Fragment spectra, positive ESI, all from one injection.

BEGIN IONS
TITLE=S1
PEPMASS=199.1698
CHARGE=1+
57.0341 4 C3H5O+
57.0704 11 C4H9+
62.9823 4
67.0546 5 C5H7+
69.0703 18 C5H9+
71.0859 15 C5H11+
74.0968 12
81.0701 10 C6H9+
83.0858 4 C6H11+
85.0650 4 C5H9O+
85.1015 5 C6H13+
86.0603 15
90.9768 16
93.0699 4 C7H9+
95.0856 11 C7H11+
97.0649 4 C6H9O+
97.1015 4 C7H13+
109.1013 6 C8H13+ loss of C4H10O2
111.1170 7 C8H15+ loss of C4H8O2
115.9795 4
121.1014 5 C9H13+ loss of C3H10O2
123.0807 9
131.9746 16
141.1391 4
159.9695 6
170.1780 8
172.0759 5
199.1698 100 precursor
END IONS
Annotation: C12H23O2+; most likely C12H22O2 as [M+H]+. No structure assigned. Estimated probability 0.77. Observed at 283 s.

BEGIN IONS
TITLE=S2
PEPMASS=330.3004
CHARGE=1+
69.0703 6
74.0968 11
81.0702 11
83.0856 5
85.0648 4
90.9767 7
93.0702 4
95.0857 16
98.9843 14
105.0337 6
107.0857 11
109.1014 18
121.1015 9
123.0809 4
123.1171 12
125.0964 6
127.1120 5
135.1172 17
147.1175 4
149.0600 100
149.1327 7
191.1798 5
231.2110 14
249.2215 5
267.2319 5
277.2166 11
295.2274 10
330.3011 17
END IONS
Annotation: C19H40NO3+; most likely C19H36O3 as [M+NH4]+. No structure assigned. Observed at 283 s.

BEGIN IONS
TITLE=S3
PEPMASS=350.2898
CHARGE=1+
57.0704 36 C4H9+
69.0704 19 C5H9+
71.0859 26 C5H11+
81.0702 14 C6H9+
83.0858 20 C6H11+
85.0651 12 C5H9O+
89.0599 92
90.9768 35
95.0857 22 C7H11+
97.1014 13 C7H13+
107.0705 16 C4H11O3+
107.0857 11 C8H11+
109.1015 37 C8H13+
111.1171 14 C8H15+
119.0860 12 C9H11+
121.1015 18 C9H13+
123.0808 37
127.1121 18 C8H15O+
133.0862 28
135.1171 12 C10H15+
151.0969 31 C6H15O4+
183.1749 100 C12H23O+
184.1782 19
199.1699 19
219.2111 18 C16H27+
262.2168 18 C17H28NO+ loss of CH12O4
334.2752 21
350.2862 15
END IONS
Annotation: C18H40NO5+; most likely C18H36O5 as [M+NH4]+. No structure assigned. Estimated probability 0.79. Observed at 284 s.

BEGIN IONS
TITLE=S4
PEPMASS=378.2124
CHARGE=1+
55.0548 40 C4H7+
57.0340 100 C3H5O+
59.0496 31 C3H7O+
69.0702 40 C5H9+
71.0495 45 C4H7O+
74.0968 20
81.0702 16 C6H9+
83.0493 19 C5H7O+
85.0650 65 C5H9O+
87.0442 21 C4H7O2+
89.0599 71 C4H9O2+
95.0857 27 C7H11+
97.0650 81 C6H9O+
97.1013 33 C7H13+
99.0442 70 C5H7O2+
99.0806 16 C6H11O+
101.0599 49 C5H9O2+
109.1015 26 C8H13+
111.0807 25 C7H11O+
113.0599 40 C6H9O2+
115.0757 49 C6H11O2+
123.0807 35
131.0706 20 C6H11O3+
133.0863 27 C6H13O3+
141.0913 53 C8H13O2+
195.1233 72 C8H19O5+
339.1548 50
378.2133 17 precursor
END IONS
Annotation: C17H32NO8+; most likely C17H28O8 as [M+NH4]+. No structure assigned. Estimated probability 0.78. Observed at 286 s.
Structure candidates for C17H28O8 [M+NH4]+, most likely first: C(OCC(COCC1CO1)(COCC1CO1)COCC1CO1)C1CO1 37%; something else 63%

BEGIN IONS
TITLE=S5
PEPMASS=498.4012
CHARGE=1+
55.0548 3
57.0704 5 C4H9+
69.0702 13 C5H9+
81.0701 3
83.0857 7 C6H11+
89.0598 100 C4H9O2+
90.0632 5
90.9767 10
97.0650 2
97.1013 13 C7H13+
107.0704 4
107.0858 3
109.0651 3
111.1170 9 C8H15+
123.0418 3
123.0807 4
125.1328 3
133.0863 65 C6H13O3+
134.0896 4
137.0578 2
151.0967 11 C6H15O4+
158.9642 9
177.1126 17 C8H17O4+
195.1232 6 C8H19O5+
226.9518 9
239.1490 3
283.1754 78 C12H27O7+
284.1790 11
END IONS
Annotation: Tentative composition C25H56NO8+. Estimated probability 0.67. Observed at 292 s.
Structure candidates for C25H52O8 [M+NH4]+, most likely first: OCCCCCCCCCCCCCOCCOCCOCCOCCOCCOCCO (in silico) 9%; CCCCCCCCCCCC(O)COCCOCCOCCOCCOCCOCCO (in silico) 3%; something else 88%

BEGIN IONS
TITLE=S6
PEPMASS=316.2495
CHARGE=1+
55.0547 8 C4H7+
57.0704 16 C4H9+
69.0703 11 C5H9+
70.0655 14 C4H8N+
71.0859 7 C5H11+
81.0701 16 C6H9+
83.0857 39 C6H11+
85.0650 5 C5H9O+
85.1013 5 C6H13+
88.0758 100 C4H10NO+
95.0856 18 C7H11+
97.1014 6 C7H13+
99.0806 6 C6H11O+
101.0599 11 C5H9O2+
106.0864 48 C4H12NO2+
107.0856 6 C8H11+
109.1013 16 C8H13+
116.0707 5 C5H10NO2+
121.1015 7 C9H13+
123.1171 49 C9H15+
124.1205 5
149.1326 7 C11H17+
163.1483 6 C12H19+
255.2321 34 C16H31O2+ loss of CH3NO2
256.2354 5
270.2790 5
275.2096 65
276.2129 16
END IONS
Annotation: Tentative composition C17H34NO4+. Estimated probability 0.51. Observed at 293 s.

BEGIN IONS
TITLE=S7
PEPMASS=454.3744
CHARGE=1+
55.0547 5 C4H7+
57.0704 9 C4H9+
69.0703 22 C5H9+
71.0859 4 C5H11+
83.0858 14 C6H11+
85.1014 6 C6H13+
89.0598 100 C4H9O2+
90.0633 5
90.9768 5
95.0856 6 C7H11+
97.0651 4 C6H9O+
97.1013 28 C7H13+
98.1046 3
107.0705 16 C4H11O3+
109.1014 4
111.1171 20 C8H15+
123.0419 3
123.0809 11
125.0964 4
125.1328 9 C9H17+
130.0871 3
133.0863 77 C6H13O3+
134.0896 3
151.0968 21 C6H15O4+
177.1125 8 C8H17O4+
195.1233 18 C8H19O5+
239.1492 99 C10H23O6+
240.1527 13
END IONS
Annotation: [M+NH4]+ of C23H48O7; a weak lead is CCCCCCCCCCCOCCOCCOCCOCCOCCOCCO or something close to it. Estimated probability 0.52. Observed at 293 s.

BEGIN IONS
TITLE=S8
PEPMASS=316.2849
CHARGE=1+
57.0704 11 C4H9+
69.0702 2
70.0655 17 C4H8N+
71.0859 8 C5H11+
81.0701 3
83.0857 6 C6H11+
85.1013 4 C6H13+
88.0758 100 C4H10NO+
89.0791 5
95.0856 5 C7H11+
106.0864 55 C4H12NO2+
107.0898 2
109.1014 5 C8H13+
123.1170 8 C9H15+
255.2320 29 C16H31O2+ loss of C2H7NO
256.2354 5
275.2096 6
316.2849 25 precursor
END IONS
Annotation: [M+H]+ of C18H37NO3; a weak lead is N,N-bis(2-hydroxyethyl)tetradecanamide, CCCCCCCCCCCCCC(=O)N(CCO)CCO or something close to it. Estimated probability 0.59. Observed at 294 s.
Structure candidates for C18H37NO3 [M+H]+, most likely first: N,N-bis(2-hydroxyethyl)tetradecanamide, CCCCCCCCCCCCCC(=O)N(CCO)CCO 59%; 2-(2-hydroxyethylamino)ethyl tetradecanoate, CCCCCCCCCCCCCC(=O)OCCNCCO 9%; something else 32%

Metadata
Instrument: Q Exactive
Sample: run type: blank
Project: U19 T1000 Serum Untargeted Metabolomics
Accession: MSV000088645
